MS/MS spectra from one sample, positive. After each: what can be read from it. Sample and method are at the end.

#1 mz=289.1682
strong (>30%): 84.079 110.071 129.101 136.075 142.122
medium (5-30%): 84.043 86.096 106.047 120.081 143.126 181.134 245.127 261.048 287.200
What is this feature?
Small ions: 120.081 C8H10N+, 86.096 C5H12N+. Formula: undetermined. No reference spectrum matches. Elutes at 74 s.

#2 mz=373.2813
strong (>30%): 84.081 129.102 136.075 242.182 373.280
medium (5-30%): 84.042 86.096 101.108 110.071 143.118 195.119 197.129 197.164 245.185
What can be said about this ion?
Tentatively Lys-Ile-Leu, CCC(C)C(NC(=O)C(N)CCCCN)C(=O)NC(CC(C)C)C(=O)O or a related isomer (C18H36N4O4, [M+H]+). (p = 0.51). Elutes at 93 s.
Annotated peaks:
m/z 84.081 C5H10N+
m/z 86.096 C5H12N+
m/z 101.108 C5H13N2+
m/z 110.071 C5H8N3+
m/z 129.102 C6H13N2O+
m/z 136.075 C8H10NO+
m/z 143.118 C7H15N2O+
m/z 197.129 C10H17N2O2+
m/z 197.164 C11H21N2O+
m/z 245.185 C12H25N2O3+
m/z 373.280 C18H37N4O4+ precursor

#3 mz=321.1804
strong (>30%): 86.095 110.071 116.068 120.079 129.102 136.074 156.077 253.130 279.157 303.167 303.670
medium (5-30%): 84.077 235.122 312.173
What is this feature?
Small ions: 86.095 C5H12N+. Formula: undetermined. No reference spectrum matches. Elutes at 120 s.

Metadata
Study organism: Homo sapiens
Acquired on: maXis
Setting: anaerobic
Extract: SPE, 100% methanol elution
Medium: tryptic soy broth
Method: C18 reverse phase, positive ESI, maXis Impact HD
Material: culture supernatant
Data set: HMP cultures full set
Repository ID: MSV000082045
